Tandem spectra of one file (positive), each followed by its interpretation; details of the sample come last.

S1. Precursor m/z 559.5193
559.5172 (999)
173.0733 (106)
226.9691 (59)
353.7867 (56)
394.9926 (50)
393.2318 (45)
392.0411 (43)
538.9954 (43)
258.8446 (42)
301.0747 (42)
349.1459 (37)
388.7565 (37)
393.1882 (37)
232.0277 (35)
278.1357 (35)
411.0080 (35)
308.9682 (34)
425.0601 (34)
Tentative composition C34H68N2NaO2+. Another ion of the same compound would help confirm this. RT 10.3 min.

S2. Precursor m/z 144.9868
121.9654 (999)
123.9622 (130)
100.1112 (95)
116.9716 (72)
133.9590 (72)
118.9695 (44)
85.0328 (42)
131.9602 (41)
Reads as inorganic or metal-containing ion. RT 9.8 min.

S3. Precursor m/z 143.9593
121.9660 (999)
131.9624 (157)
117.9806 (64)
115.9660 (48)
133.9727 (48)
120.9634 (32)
Reads as inorganic or metal-containing ion. This scan alone may not settle the call. RT 10.2 min.

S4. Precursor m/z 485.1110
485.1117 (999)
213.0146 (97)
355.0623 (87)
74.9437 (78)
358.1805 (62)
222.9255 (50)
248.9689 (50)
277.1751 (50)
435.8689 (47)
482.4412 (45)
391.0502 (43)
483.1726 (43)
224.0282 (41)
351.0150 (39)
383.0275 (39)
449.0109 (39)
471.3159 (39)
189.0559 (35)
Tentative composition C23H21F3N2NaO3S+. Another ion of the same compound would help confirm this. RT 6.8 min.

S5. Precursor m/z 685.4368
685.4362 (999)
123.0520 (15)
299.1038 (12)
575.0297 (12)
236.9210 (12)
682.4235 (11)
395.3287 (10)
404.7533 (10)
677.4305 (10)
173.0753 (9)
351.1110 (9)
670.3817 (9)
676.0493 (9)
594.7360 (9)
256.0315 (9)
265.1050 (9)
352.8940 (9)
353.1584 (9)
Ion formula C42H63NaO4P+; adduct and structure open. Another ion of the same compound would help confirm this. RT 10.0 min.

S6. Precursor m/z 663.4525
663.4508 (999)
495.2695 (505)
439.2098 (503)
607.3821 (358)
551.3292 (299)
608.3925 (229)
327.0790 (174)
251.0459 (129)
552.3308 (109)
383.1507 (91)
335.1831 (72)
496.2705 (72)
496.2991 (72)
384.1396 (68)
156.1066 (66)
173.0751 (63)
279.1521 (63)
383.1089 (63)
Ion formula C42H64O4P+; adduct and structure open. RT 10.0 min.

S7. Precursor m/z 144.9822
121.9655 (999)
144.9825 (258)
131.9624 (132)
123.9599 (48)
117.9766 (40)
Reads as inorganic or metal-containing ion. RT 9.9 min.

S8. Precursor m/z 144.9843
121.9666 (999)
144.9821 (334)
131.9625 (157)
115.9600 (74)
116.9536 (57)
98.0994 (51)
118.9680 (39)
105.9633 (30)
Reads as inorganic or metal-containing ion. This scan alone may not settle the call. RT 10.4 min.

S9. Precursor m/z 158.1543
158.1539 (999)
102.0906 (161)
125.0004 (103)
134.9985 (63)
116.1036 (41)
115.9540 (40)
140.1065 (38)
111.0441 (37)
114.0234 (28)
Ion C9H20NO+, likely [M+H]+ of C9H19NO; structure open. RT 4.1 min.

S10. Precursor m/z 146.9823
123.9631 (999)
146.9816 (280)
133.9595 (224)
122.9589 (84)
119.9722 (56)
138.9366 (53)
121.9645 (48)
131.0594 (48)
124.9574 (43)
Reads as inorganic or metal-containing ion. RT 10.1 min.

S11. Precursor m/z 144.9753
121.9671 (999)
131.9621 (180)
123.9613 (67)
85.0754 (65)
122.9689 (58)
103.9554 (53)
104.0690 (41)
Reads as inorganic or metal-containing ion. This scan alone may not settle the call. RT 9.5 min.

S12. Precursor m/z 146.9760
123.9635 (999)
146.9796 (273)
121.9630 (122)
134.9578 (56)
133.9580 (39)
Reads as inorganic or metal-containing ion. This scan alone may not settle the call. RT 10.3 min.

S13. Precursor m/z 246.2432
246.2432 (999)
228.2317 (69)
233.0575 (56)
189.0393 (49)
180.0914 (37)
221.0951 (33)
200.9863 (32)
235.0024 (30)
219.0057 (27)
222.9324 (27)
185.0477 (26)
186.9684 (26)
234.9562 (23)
Ion C14H32NO2+, likely [M+H]+ of C14H31NO2; structure open. RT 4.0 min.

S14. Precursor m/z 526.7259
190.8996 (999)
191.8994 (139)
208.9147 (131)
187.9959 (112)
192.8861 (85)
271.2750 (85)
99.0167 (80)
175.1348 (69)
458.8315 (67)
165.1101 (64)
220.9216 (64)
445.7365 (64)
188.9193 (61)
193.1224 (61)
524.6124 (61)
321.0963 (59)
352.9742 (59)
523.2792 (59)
Reads as inorganic or metal-containing ion. This scan alone may not settle the call. RT 9.1 min.

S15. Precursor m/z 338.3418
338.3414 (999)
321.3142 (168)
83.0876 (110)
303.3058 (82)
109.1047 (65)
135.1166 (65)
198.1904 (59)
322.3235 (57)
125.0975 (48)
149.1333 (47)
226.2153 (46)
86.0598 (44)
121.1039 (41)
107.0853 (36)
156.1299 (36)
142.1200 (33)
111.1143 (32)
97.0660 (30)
Ion C22H44NO+, likely [M+H]+ of C22H43NO; structure open. RT 8.2 min.

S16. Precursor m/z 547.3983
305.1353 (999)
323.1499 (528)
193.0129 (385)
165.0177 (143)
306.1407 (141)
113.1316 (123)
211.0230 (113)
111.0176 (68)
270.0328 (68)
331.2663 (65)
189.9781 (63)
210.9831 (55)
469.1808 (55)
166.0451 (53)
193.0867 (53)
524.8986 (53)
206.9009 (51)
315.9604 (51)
Ion C33H55O6+, likely [M+H]+ of C33H54O6; structure open. RT 9.6 min.

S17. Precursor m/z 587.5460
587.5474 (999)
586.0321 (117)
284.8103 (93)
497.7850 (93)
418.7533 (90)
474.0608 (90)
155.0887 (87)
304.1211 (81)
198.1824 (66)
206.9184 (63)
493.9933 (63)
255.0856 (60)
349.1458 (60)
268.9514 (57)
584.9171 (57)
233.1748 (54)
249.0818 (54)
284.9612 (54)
Tentative composition C36H72N2NaO2+. Another ion of the same compound would help confirm this. RT 8.7 min.

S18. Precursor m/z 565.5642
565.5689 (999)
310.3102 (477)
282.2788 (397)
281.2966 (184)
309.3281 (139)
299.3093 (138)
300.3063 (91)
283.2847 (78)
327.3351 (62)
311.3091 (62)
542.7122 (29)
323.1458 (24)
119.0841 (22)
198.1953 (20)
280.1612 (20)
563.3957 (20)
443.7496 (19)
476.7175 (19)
[M+H]+ of C36H72N2O2; probably N-[2-(hexadecanoylamino)ethyl]octadecanamide, CCCCCCCCCCCCCCCCCC(=O)NCCNC(=O)CCCCCCCCCCCCCCC or a near isomer. This scan alone may not settle the call. RT 8.8 min.
Peak assignments: 282.2788 = C18H36NO+; 310.3102 = C20H40NO+; 327.3351 = C20H43N2O+; 565.5689 = precursor
Candidates for C36H72N2O2 [M+H]+, with the chance of each: N-[2-(hexadecanoylamino)ethyl]octadecanamide, CCCCCCCCCCCCCCCCCC(=O)NCCNC(=O)CCCCCCCCCCCCCCC: 0.73; none of these: 0.27

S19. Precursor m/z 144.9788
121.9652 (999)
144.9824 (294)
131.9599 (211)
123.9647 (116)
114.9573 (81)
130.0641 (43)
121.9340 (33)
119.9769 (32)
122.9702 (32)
Reads as inorganic or metal-containing ion. RT 9.9 min.

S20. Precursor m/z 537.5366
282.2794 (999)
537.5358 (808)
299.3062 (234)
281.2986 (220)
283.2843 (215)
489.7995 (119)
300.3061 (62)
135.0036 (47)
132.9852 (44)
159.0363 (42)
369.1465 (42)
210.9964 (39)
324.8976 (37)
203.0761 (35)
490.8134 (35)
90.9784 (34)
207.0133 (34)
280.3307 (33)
Ion C34H69N2O2+, likely [M+H]+ of C34H68N2O2; structure open. This scan alone may not settle the call. RT 10.3 min.
Peak assignments: 282.2794 = C18H36NO+; 299.3062 = C18H39N2O+; 537.5358 = precursor
Candidates for C34H68N2O2 [M+H]+, with the chance of each: N-[2-(hexadecanoylamino)ethyl]hexadecanamide, CCCCCCCCCCCCCCCC(=O)NCCNC(=O)CCCCCCCCCCCCCCC: 0.25; 2-hexyl-N-[2-(2-hexyldecanoylamino)ethyl]decanamide, CCCCCCCCC(CCCCCC)C(=O)NCCNC(=O)C(CCCCCC)CCCCCCCC: 0.05; none of these: 0.70

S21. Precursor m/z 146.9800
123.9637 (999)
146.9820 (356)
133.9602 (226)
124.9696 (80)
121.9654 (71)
Reads as inorganic or metal-containing ion. RT 9.6 min.

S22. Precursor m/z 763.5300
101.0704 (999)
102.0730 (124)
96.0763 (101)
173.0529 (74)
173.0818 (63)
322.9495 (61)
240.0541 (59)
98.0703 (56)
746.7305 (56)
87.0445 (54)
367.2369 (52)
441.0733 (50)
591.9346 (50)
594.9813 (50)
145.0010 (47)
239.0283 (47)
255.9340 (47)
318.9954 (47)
No formula scored well. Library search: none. RT 10.1 min.

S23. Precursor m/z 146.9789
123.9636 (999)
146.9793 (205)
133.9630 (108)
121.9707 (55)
Reads as inorganic or metal-containing ion. RT 10.2 min.

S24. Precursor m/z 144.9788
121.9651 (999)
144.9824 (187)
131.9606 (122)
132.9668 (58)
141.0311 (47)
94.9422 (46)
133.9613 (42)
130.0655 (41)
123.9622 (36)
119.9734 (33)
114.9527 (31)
Reads as inorganic or metal-containing ion. RT 10.5 min.

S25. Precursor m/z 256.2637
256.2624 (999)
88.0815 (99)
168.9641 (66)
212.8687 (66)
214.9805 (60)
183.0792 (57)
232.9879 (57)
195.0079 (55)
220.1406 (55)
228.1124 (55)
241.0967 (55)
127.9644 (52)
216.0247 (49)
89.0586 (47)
Ion formula C16H34NO+; adduct and structure open. This scan alone may not settle the call. RT 6.9 min.

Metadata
Run details: blank or medium control
